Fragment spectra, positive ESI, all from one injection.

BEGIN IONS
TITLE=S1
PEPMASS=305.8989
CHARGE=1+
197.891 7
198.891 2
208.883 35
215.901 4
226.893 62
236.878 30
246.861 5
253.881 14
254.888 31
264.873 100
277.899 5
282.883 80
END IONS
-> Likely inorganic or metal-containing ion. Elutes at 0.1 min.

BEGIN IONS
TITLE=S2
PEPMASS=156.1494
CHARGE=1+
69.065 7
70.068 4
72.081 53 C4H10N+
85.077 73 C4H9N2+
96.881 2
99.092 6 C5H11N2+
100.025 4
110.072 21
114.055 3
128.019 8
136.062 2
156.149 100 C8H18N3+ precursor
END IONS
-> Tentative composition C8H18N3+. The call may need more than this one scan. Elutes at 0.6 min.

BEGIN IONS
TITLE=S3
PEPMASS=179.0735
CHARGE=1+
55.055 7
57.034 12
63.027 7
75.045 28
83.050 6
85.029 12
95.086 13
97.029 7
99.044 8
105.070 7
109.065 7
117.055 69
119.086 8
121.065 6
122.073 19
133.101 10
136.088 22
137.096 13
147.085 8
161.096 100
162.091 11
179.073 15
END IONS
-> Composition C7H15O3S+; not identified further. Elutes at 0.6 min.

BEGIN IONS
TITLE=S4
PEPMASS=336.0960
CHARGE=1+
57.034 34 C3H5O+
60.045 35
69.076 48
74.061 37
84.045 45
85.029 42 C4H5O2+
86.061 34
93.055 68 C3H9O3+
97.029 36 C5H5O2+
98.060 42
116.071 33
126.055 100
128.071 38
138.055 97
146.081 34
154.050 35 C7H8NO3+
156.102 35 C8H14NO2+
168.065 44 C8H10NO3+
186.076 39 C8H12NO4+
204.087 49 C8H14NO5+
318.121 44
318.134 41
END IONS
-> Composition C9H22NO10S+; not identified further. Likely class: Glycerolipids. This scan alone may not settle the call. Elutes at 0.8 min.

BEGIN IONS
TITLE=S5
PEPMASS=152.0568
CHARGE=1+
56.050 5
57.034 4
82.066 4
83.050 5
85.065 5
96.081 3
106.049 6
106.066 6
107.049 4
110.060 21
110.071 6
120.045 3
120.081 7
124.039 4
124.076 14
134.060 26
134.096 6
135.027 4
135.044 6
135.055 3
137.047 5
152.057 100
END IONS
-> Tentative composition C5H6N5O+. The call may need more than this one scan. Elutes at 0.8 min.

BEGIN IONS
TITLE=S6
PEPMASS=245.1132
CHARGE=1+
70.066 26 C4H8N+
72.081 5 C4H10N+
84.045 12 C4H6NO+
116.071 100 C5H10NO2+
130.050 7 C5H8NO3+
199.108 4 C9H15N2O3+
228.086 27 C10H14NO5+
245.113 21 C10H17N2O5+ precursor
END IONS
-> [M+H]+ of C10H16N2O5; best candidate, uncertain: gamma-Glutamylproline, NC(CCC(=O)N1CCCC1C(=O)O)C(=O)O. Likely class: Carboxylic acids and derivatives. Elutes at 0.9 min.
Chance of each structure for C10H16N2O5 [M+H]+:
gamma-Glutamylproline, NC(CCC(=O)N1CCCC1C(=O)O)C(=O)O 62%
Glu-Pro, NC(CCC(=O)O)C(=O)N1CCCC1C(=O)O 4%
none of these 34%

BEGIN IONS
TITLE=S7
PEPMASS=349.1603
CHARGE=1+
60.045 24 C2H6NO+
110.060 31 C6H8NO+
111.044 25 C6H7O2+
126.055 28 C6H8NO2+
128.071 24 C6H10NO2+
134.060 30 C8H8NO+
135.044 64 C8H7O2+
149.060 31 C9H9O2+
152.071 30 C8H10NO2+
180.065 27 C9H10NO3+
194.081 55
195.065 67
221.092 36 C11H13N2O3+
236.092 30 C12H14NO4+
254.102 41 C12H16NO5+
295.129 24 C14H19N2O5+
299.124 24 C13H19N2O6+
313.139 46 C14H21N2O6+
317.134 39 C13H21N2O7+
331.094 41
331.128 54 C14H21NO8+•
331.149 100
END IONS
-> Ion C14H25N2O8+, likely [M+H]+ of C14H24N2O8; structure open. Elutes at 1.1 min.

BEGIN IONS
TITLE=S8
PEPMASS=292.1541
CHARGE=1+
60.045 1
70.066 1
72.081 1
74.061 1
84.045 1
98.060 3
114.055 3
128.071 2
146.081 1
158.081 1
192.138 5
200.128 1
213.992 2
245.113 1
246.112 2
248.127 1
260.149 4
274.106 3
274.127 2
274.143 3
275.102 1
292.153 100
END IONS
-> By mass alone: 146.081 C6H12NO3+, 128.071 C6H10NO2+, 114.055 C5H8NO2+, 98.060 C5H8NO+, 84.045 C4H6NO+, 74.061 C3H8NO+, 72.081 C4H10N+, 70.066 C4H8N+. Elutes at 1.3 min.

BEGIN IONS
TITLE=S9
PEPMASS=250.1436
98.060 3 C5H8NO+
118.050 2 C4H8NO3+
124.076 2 C7H10NO+
126.055 3 C6H8NO2+
138.055 3 C7H8NO2+
140.070 3 C7H10NO2+
141.054 2 C7H9O3+
156.065 2 C7H10NO3+
158.081 2 C7H12NO3+
176.107 2 C11H14NO+
182.081 2 C9H12NO3+
200.091 2
204.102 5 C12H14NO2+
206.118 2 C12H16NO2+
218.102 5
226.954 2
232.061 2
232.097 7
232.118 3
232.133 4 C14H18NO2+
232.144 2
250.143 100 C14H20NO3+ precursor
END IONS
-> Tentative composition C14H20NO3+. Elutes at 1.3 min.

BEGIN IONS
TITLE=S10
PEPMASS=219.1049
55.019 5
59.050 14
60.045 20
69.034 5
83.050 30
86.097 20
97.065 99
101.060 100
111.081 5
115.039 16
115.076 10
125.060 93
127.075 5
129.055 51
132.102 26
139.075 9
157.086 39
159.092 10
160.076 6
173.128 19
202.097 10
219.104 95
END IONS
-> By mass alone: 157.086 C8H13O3+, 129.055 C6H9O3+, 115.076 C6H11O2+, 115.039 C5H7O3+, 101.060 C5H9O2+, 97.065 C6H9O+, 83.050 C5H7O+. Elutes at 1.4 min.

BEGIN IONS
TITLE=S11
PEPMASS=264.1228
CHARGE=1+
70.066 1 C4H8N+
83.050 1 C5H7O+
84.045 3 C4H6NO+
98.060 2 C5H8NO+
111.044 1 C6H7O2+
126.055 7 C6H8NO2+
128.071 3 C6H10NO2+
146.081 1 C6H12NO3+
178.086 2 C10H12NO2+
190.086 1 C11H12NO2+
196.097 3 C10H14NO3+
204.102 2 C12H14NO2+
214.107 3 C10H16NO4+
218.081 2 C12H12NO3+
218.117 3 C13H16NO2+
220.133 3 C13H18NO2+
232.118 5
246.076 2
246.112 6 C14H16NO3+
246.133 1
246.148 2
264.123 100 C14H18NO4+ precursor
END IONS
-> Composition C14H18NO4+; not identified further. This scan alone may not settle the call. Elutes at 1.4 min.

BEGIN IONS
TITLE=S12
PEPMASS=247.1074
86.097 7
88.040 4 C3H6NO2+
120.081 2 C8H10N+
123.081 2 C8H11O+
125.060 2 C7H9O2+
132.102 6
141.102 2
157.065 2 C11H9O+
166.086 2 C9H12NO2+
173.096 2 C12H13O+
174.079 2
187.107 2
201.091 6
201.102 4 C12H13N2O+
201.123 5
203.118 4 C12H15N2O+
212.092 2
219.113 2 C12H15N2O2+
229.060 2
229.097 35 C13H13N2O2+
229.133 6
247.107 100 C13H15N2O3+ precursor
END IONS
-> Ion C13H15N2O3+, likely [M+H]+ of C13H14N2O3; structure open. This scan alone may not settle the call. Elutes at 1.8 min.

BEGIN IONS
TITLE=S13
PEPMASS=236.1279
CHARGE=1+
70.066 2 C4H8N+
86.097 2 C5H12N+
130.086 4 C6H12NO2+
133.005 4
152.107 2 C9H14NO+
162.032 2 C9H6O3+•
162.091 2 C10H12NO+
172.112 2 C12H14N+
174.128 2 C12H16N+
176.071 2 C10H10NO2+
176.107 2 C11H14NO+
190.086 3 C11H12NO2+
190.122 2 C12H16NO+
192.102 2 C11H14NO2+
200.107 7 C13H14NO+
204.102 2 C12H14NO2+
208.024 3
208.097 3 C11H14NO3+
218.081 8
218.117 18 C13H16NO2+
218.153 2
236.128 100 C13H18NO3+ precursor
END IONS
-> Ion C13H18NO3+, likely [M+H]+ of C13H17NO3; structure open. Elutes at 1.9 min.

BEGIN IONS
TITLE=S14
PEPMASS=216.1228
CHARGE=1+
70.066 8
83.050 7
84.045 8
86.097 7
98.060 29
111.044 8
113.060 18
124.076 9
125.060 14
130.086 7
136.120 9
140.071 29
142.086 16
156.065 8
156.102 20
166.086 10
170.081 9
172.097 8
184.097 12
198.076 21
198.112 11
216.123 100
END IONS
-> Mass differences fit H2O to 198.112, CH4O to 184.097, C2H4O2 to 156.102, C3H9NO2 to 125.060. By mass alone: 156.102 C8H14NO2+, 142.086 C7H12NO2+, 140.071 C7H10NO2+, 130.086 C6H12NO2+, 125.060 C7H9O2+, 124.076 C7H10NO+, 113.060 C6H9O2+, 111.044 C6H7O2+, 98.060 C5H8NO+, 86.097 C5H12N+, 84.045 C4H6NO+, 83.050 C5H7O+, 70.066 C4H8N+. Elutes at 1.9 min.

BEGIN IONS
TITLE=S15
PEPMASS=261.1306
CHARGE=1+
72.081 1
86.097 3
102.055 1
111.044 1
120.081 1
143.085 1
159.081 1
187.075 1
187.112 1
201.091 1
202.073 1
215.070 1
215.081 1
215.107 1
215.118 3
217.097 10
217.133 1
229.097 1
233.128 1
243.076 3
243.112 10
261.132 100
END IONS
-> By mass alone: 120.081 C8H10N+. Elutes at 2.0 min.

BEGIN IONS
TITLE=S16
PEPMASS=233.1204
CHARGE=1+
55.055 10 C4H7+
67.055 10 C5H7+
73.065 6 C4H9O+
83.050 10 C5H7O+
87.045 6 C4H7O2+
93.070 46 C7H9+
95.086 15 C7H11+
97.065 27 C6H9O+
111.044 66 C6H7O2+
111.081 10 C7H11O+
115.076 37 C6H11O2+
129.055 27 C6H9O3+
139.075 56 C8H11O2+
141.091 5 C8H13O2+
143.070 16 C7H11O3+
153.091 24 C9H13O2+
161.081 8
171.101 22 C9H15O3+
187.075 4
215.081 6
215.118 4
233.120 100 C11H21O3S+ precursor
END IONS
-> Tentative composition C11H21O3S+. This scan alone may not settle the call. Elutes at 2.0 min.

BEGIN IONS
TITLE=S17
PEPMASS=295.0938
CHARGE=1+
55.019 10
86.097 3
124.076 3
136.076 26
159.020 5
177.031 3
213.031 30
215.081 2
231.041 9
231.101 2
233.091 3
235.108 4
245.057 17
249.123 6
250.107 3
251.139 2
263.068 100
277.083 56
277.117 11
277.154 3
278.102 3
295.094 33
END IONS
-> Mass differences fit H2O to 277.083, CH4O to 263.068. By mass alone: 136.076 C8H10NO+. Elutes at 2.2 min.

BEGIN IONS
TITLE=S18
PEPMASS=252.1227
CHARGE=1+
86.097 5 C5H12N+
138.055 5 C7H8NO2+
160.097 5 C7H14NO3+
164.070 3
164.107 3
178.086 4
178.122 2
188.107 10 C12H14NO+
190.123 8 C12H16NO+
192.065 3
192.102 5 C11H14NO2+
206.081 6 C11H12NO3+
206.117 7 C12H16NO2+
216.102 74 C13H14NO2+
216.159 4
220.060 2
220.097 11 C12H14NO3+
224.091 3
234.076 11
234.112 100 C13H16NO3+
234.148 8
252.123 78 C13H18NO4+ precursor
END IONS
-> Ion C13H18NO4+, likely [M+H]+ of C13H17NO4; structure open. Elutes at 2.3 min.

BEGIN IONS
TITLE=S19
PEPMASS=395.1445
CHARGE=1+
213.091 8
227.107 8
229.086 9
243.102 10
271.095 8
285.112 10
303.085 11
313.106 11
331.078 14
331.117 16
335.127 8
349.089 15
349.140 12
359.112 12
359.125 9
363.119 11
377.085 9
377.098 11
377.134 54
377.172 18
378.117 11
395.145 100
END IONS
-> Mass differences fit CH4O to 363.119, 2 H2O to 359.125, CH2O2 to 349.140. Elutes at 2.3 min.

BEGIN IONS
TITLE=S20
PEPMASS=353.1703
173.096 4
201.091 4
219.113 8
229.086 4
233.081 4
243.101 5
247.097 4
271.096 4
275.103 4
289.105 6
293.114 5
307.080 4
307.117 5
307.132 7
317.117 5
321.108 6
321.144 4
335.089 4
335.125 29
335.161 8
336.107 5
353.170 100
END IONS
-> Composition C17H25N2O6+; not identified further. This ion alone may not settle the call. Elutes at 2.4 min.

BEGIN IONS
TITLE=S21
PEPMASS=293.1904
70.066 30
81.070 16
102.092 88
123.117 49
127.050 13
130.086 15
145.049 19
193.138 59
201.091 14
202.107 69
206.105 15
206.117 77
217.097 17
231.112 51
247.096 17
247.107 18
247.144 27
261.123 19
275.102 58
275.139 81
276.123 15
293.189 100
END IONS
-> By mass alone: 130.086 C6H12NO2+, 123.117 C9H15+, 102.092 C5H12NO+, 81.070 C6H9+. Elutes at 2.4 min.

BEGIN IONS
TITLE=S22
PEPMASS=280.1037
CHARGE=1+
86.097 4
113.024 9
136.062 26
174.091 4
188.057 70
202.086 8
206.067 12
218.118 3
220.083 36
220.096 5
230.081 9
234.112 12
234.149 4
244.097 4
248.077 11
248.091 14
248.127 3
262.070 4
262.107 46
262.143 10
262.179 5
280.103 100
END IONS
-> Mass differences fit C2H4O2 to 220.083. By mass alone: 174.091 C11H12NO+, 136.062 C5H6N5+, 113.024 C5H5O3+, 86.097 C5H12N+. Elutes at 2.6 min.

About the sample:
Source given for the study: environmental samples
MS platform: QExactive+
Preparation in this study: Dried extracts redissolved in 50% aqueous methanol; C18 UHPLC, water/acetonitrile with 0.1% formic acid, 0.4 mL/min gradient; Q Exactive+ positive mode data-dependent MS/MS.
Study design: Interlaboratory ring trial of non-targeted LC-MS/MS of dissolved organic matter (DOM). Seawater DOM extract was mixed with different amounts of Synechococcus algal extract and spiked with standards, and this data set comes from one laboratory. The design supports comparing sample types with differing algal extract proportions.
Treatment: DOM plus high algal extract (45 ug)
Material: seawater DOM extract (SPE PPL) mixed with algal extract
Dataset: DOM LCMS Interlab Ring Trial - Lab 9
MassIVE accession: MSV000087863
